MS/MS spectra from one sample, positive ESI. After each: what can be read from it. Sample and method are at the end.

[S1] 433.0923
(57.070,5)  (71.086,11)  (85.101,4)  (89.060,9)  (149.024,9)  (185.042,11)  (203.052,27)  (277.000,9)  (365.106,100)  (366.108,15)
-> By mass alone: 89.060 C4H9O2+, 71.086 C5H11+. Formula: undetermined. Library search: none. Retention time: 0.3 min.

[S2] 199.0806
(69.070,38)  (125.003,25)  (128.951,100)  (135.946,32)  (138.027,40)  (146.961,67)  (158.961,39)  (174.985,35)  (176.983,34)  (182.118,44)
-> Ion formula probably C5H12N4NaO3+. Some main peaks are unassigned, so the spectrum may be mixed. Retention time: 0.4 min.

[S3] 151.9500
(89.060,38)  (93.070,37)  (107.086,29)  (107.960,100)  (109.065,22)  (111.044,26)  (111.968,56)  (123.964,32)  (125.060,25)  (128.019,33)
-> Losses from the precursor: CO2 to 107.960. Formula: undetermined. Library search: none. Retention time: 0.5 min.

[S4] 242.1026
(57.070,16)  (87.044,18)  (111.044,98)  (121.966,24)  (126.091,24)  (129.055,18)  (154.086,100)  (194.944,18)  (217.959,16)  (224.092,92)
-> Losses from the precursor: H2O to 224.092. Fragments: 154.086 C8H12NO2+, 111.044 C6H7O2+. C11H16NO5+; most likely C11H15NO5 as [M+H]+. No structure assigned. Retention time: 0.9 min.

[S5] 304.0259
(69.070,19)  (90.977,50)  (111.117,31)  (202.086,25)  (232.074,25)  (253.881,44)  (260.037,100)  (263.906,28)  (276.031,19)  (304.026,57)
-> Losses from the precursor: CO to 276.031, CO2 to 260.037. By mass alone: 69.070 C5H9+. Formula: undetermined. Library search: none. Retention time: 1.1 min.

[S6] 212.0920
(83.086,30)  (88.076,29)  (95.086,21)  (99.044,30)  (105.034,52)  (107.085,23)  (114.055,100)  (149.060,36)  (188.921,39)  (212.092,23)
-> Main product ions: 149.060 C9H9O2+, 114.055 C5H8NO2+, 105.034 C7H5O+, 99.044 C5H7O2+, 88.076 C4H10NO+, 83.086 C6H11+. Ion formula probably C10H14NO4+. Retention time: 1.2 min.

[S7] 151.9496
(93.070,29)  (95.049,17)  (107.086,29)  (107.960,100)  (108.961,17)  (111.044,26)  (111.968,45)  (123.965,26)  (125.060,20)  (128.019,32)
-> Losses from the precursor: CO2 to 107.960. Formula: undetermined. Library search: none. Retention time: 1.2 min.

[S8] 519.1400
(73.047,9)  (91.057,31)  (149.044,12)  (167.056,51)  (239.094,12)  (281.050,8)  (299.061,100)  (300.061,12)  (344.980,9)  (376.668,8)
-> Likely siloxane background ion. Retention time: 1.5 min.

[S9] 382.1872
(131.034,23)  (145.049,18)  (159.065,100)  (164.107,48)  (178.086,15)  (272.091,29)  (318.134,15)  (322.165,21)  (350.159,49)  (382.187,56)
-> Losses from the precursor: CH4O to 350.159, C2H4O2 to 322.165. Candidate ion formulas, none certain: C19H28NO7+ (84% of fragment height). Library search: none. Retention time: 2.3 min.

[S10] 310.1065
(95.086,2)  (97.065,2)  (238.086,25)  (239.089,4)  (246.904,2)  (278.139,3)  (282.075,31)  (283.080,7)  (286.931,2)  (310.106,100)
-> Losses from the precursor: C2H4 to 282.075. Fragment formulas: 282.075 C16H12NO4+, 238.086 C15H12NO2+, 97.065 C6H9O+. C18H16NO4+; most likely C18H15NO4 as [M+H]+. No structure assigned. Retention time: 2.3 min.
Structure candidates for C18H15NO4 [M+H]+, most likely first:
ethyl 4-(1,3-dioxo-4H-isoquinolin-2-yl)benzoate, CCOC(=O)c1ccc(N2C(=O)Cc3ccccc3C2=O)cc1: 12%
none of these: 88%

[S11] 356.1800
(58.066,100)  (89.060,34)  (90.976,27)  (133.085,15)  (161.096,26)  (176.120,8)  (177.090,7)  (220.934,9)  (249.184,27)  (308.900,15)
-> By mass alone: 89.060 C4H9O2+, 58.066 C3H8N+. Commonly read as 89.060 (polyethylene glycol unit), though other structures fit. Formula: undetermined. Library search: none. Retention time: 2.7 min.

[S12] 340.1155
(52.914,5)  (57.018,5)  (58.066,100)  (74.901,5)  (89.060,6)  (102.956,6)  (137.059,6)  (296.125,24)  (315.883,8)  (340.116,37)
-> Losses from the precursor: CO2 to 296.125. C17H19NNaO5+; most likely C17H19NO5 as [M+Na]+. No structure assigned. This ion alone may not settle the call. Retention time: 2.9 min.

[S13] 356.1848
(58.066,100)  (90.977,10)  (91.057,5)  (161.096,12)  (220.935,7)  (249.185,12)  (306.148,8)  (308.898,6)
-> Candidate ion formulas, none certain: C21H26NO4+ (59% of fragment height); C14H31NO7P+ (64% of fragment height). The first would be C21H25NO4 as [M+H]+. Under C21H26NO4+: fragments: 306.148 C20H20NO2+, 161.096 C11H13O+, 58.066 C3H8N+. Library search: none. Retention time: 3.0 min.

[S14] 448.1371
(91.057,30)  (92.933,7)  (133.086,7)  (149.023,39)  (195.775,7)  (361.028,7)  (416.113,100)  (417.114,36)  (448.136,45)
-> Losses from the precursor: CH4O to 416.113. C20H27KNO8+; most likely C20H27NO8 as [M+K]+. No structure assigned. This ion alone may not settle the call. Retention time: 3.3 min.

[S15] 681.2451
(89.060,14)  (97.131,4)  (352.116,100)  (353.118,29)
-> By mass alone: 89.060 C4H9O2+. Candidate ion formulas, none certain: C26H41N4O17+ (88% of fragment height). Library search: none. Retention time: 3.7 min.

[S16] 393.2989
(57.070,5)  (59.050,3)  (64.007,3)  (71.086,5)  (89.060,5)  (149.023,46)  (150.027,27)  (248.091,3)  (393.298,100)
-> Fragments: 71.086 C5H11+, 57.070 C4H9+. C22H42NaO4+; most likely C22H42O4 as [M+Na]+. No structure assigned. Retention time: 5.2 min.

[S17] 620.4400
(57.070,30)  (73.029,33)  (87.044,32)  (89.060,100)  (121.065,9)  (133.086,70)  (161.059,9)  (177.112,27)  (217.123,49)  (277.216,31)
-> Main product ions: 133.086 C6H13O3+, 89.060 C4H9O2+. [M+NH4]+ of C32H58O10; a weak lead is CCCCCCCCc1ccc(OCCOCCOCCOCCOCCOCCOCCOCCOCCO)cc1 or something close to it. Retention time: 5.3 min.
Structure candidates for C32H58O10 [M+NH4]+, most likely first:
Igepal CA, CC(C)(C)CC(C)(C)c1ccc(OCCOCCOCCOCCOCCOCCOCCOCCOCCO)cc1: 30%
CCCCCCCCc1ccc(OCCOCCOCCOCCOCCOCCOCCOCCOCCO)cc1: 28%
none of these: 42%

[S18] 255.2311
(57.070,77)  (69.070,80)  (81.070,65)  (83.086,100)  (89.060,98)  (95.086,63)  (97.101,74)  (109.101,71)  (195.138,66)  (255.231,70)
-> Fragments: 97.101 C7H13+, 83.086 C6H11+, 69.070 C5H9+, 57.070 C4H9+. C16H31O2+; most likely C16H30O2 as [M+H]+. No structure assigned. Retention time: 5.3 min.

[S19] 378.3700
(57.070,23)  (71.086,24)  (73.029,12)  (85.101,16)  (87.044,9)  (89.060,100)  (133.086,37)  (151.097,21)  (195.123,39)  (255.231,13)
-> By mass alone: 89.060 C4H9O2+, 87.044 C4H7O2+, 85.101 C6H13+, 73.029 C3H5O2+, 71.086 C5H11+, 57.070 C4H9+. Commonly read as 89.060 (polyethylene glycol unit), though other structures fit. Formula: undetermined. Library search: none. Retention time: 5.6 min.

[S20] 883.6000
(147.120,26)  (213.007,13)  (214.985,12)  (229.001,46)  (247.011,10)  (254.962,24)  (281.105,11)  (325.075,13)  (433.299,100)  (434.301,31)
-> Ion formula probably C54H84NaO8+. This ion alone may not settle the call. Some main peaks are unassigned, so the spectrum may be mixed. Retention time: 6.2 min.

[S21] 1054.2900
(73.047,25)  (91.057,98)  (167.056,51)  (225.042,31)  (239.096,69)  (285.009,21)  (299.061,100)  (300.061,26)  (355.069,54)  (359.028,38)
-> Likely siloxane background ion. Retention time: 6.4 min.

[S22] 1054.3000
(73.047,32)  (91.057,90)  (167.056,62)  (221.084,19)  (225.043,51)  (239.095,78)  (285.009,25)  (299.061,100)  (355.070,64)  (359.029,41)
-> Likely siloxane background ion. Retention time: 6.7 min.

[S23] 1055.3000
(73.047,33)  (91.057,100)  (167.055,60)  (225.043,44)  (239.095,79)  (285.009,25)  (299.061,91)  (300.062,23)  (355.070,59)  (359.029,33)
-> Likely siloxane background ion. Retention time: 6.9 min.

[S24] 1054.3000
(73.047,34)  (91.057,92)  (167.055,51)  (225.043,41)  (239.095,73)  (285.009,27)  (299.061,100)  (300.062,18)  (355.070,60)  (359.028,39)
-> Likely siloxane background ion. Retention time: 7.1 min.

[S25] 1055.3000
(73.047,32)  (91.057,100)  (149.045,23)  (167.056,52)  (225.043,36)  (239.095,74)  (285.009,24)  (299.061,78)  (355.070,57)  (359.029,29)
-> Likely siloxane background ion. Retention time: 7.6 min.

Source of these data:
Mass spectrometer: Q Exactive
Material: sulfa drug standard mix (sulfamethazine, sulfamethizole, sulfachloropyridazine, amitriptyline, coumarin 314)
Run type: standard
Project: ONR RatStudy
Keywords: Sleep Deprivation
